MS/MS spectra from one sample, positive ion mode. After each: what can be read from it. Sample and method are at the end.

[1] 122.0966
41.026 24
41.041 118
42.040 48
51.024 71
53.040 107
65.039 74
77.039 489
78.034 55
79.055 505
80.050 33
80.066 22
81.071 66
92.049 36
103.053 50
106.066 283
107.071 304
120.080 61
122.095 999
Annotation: Precursor loses C2H7N to 77.039. Low-mass fragments fit 106.066 C7H8N+, 92.049 C6H6N+, 81.071 C6H9+, 80.050 C5H6N+, 79.055 C6H7+, 78.034 C5H4N+, 77.039 C6H5+, 65.039 C5H5+, 53.040 C4H5+, 51.024 C4H3+. RT 5.6 min.

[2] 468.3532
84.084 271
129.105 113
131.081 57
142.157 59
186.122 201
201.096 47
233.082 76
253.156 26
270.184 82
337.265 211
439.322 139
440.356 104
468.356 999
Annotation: Precursor loses CO to 440.356. Low-mass fragments fit 131.081 C5H11N2O2+. RT 5.6 min.

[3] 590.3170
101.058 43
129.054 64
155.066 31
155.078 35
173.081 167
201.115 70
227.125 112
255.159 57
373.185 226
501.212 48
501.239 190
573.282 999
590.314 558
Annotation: Composition C28H48NO12+; not identified further. This scan alone may not settle the call. RT 5.6 min.

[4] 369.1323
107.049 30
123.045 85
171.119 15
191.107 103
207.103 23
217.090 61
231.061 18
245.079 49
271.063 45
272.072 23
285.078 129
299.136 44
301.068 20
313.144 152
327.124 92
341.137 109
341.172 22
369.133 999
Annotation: [M+H]+ of C21H20O6; a weak lead is Glycycoumarin, COc1c(CC=C(C)C)c(O)cc2oc(=O)c(-c3ccc(O)cc3O)cc12 or something close to it. This scan alone may not settle the call. RT 5.6 min.
Fragment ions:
369.133 C21H21O6+ (precursor)
341.137 C20H21O5+
327.124 C19H19O5+
313.144 C19H21O4+
285.078 C16H13O5+
271.063 C15H11O5+
245.079 C14H13O4+
207.103 C12H15O3+
191.107 C12H15O2+
123.045 C7H7O2+
107.049 C7H7O+
Ranked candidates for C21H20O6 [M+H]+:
Glycycoumarin, COc1c(CC=C(C)C)c(O)cc2oc(=O)c(-c3ccc(O)cc3O)cc12, p=0.20
Isoglycycoumarin, COc1c2c(cc3oc(=O)c(-c4ccc(O)cc4O)cc13)OC(C)(C)CC2, p=0.07
not listed, p=0.73

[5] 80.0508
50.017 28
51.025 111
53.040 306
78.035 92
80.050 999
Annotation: Composition C5H6N+; not identified further. RT 5.6 min.

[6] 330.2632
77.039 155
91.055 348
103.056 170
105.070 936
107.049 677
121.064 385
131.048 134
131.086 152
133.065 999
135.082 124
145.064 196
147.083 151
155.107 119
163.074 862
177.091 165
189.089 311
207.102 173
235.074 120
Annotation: Best ion formula, uncertain: C18H36NO4+. RT 5.6 min.
Fragment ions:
177.091 C11H13O2+
163.074 C10H11O2+
155.107 C9H15O2+
145.064 C10H9O+
135.082 C9H11O+
133.065 C9H9O+
131.086 C10H11+
131.048 C9H7O+
121.064 C8H9O+
107.049 C7H7O+
105.070 C8H9+
91.055 C7H7+
77.039 C6H5+

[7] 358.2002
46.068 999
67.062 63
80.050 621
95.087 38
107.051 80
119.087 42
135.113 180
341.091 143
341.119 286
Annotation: Best ion formula, uncertain: C21H28NO4+. Much of the strong signal is not assigned to this ion. RT 5.6 min.

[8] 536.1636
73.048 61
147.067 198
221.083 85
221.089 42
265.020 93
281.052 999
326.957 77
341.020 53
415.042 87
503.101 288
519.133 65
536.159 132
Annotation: Likely siloxane background ion. RT 5.6 min.

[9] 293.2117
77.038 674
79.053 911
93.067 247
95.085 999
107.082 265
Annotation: Candidate ion formulas, none certain: C18H29O3+ (73% of fragment height). Assuming C18H29O3+: peaks explained: 95.085 C7H11+, 79.053 C6H7+, 77.038 C6H5+. RT 5.7 min.

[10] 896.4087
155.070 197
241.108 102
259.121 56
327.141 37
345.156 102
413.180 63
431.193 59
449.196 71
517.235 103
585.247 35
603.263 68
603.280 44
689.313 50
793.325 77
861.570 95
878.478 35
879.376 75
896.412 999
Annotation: Best ion formula, uncertain: C40H66NO21+. This scan alone may not settle the call. RT 5.7 min.
Fragment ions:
896.412 C40H66NO21+ (precursor)
793.325 C39H53O17+
689.313 C25H53O21+
603.263 C28H43O14+
449.196 C27H29O6+
431.193 C20H31O10+
413.180 C20H29O9+
345.156 C16H25O8+
327.141 C16H23O7+
241.108 C12H17O5+
155.070 C8H11O3+

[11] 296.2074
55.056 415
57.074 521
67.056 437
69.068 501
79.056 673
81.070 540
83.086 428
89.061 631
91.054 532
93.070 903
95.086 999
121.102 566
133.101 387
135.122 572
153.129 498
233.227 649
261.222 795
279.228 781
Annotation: Low-mass fragments fit 153.129 C10H17O+, 121.102 C9H13+, 95.086 C7H11+, 93.070 C7H9+, 89.061 C4H9O2+, 83.086 C6H11+, 81.070 C6H9+. RT 5.7 min.

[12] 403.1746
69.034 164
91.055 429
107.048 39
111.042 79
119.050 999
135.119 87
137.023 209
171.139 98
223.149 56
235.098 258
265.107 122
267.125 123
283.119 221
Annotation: Ion C22H27O7+, likely [M+H]+ of C22H26O7; structure open. Likely class: Benzene and substituted derivatives. RT 5.7 min.
Fragment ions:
283.119 C14H19O6+
267.125 C14H19O5+
265.107 C14H17O5+
235.098 C13H15O4+
223.149 C17H19+
171.139 C10H19O2+
137.023 C7H5O3+
119.050 C8H7O+
91.055 C7H7+
69.034 C4H5O+

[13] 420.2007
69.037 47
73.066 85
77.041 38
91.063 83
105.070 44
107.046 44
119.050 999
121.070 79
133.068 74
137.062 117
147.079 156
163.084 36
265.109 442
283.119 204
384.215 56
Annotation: Ion C22H30NO7+, likely [M+NH4]+ of C22H26O7; structure open. RT 5.7 min.
Fragment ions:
283.119 C14H19O6+
265.109 C14H17O5+
147.079 C10H11O+
119.050 C8H7O+
105.070 C8H9+
73.066 C4H9O+

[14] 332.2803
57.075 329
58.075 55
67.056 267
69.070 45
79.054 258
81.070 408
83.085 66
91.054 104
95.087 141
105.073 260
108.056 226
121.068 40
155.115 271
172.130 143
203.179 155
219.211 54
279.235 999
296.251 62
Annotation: Composition C18H38NO4+; not identified further. This scan alone may not settle the call. RT 5.7 min.

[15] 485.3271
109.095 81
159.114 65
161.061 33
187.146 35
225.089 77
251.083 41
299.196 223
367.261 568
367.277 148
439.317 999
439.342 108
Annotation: Best ion formula, uncertain: C30H45O5+. This ion alone may not settle the call. RT 5.7 min.
Fragment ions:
439.317 C29H43O3+
367.261 C25H35O2+
225.089 C15H13O2+

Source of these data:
Source given for the study: unidentified soil organisms
Acquired on: TripleTOF 5600
Method: positive mode, TripleTOF 5600
Material: soil
Dataset: Nitrogen deposition soil samples
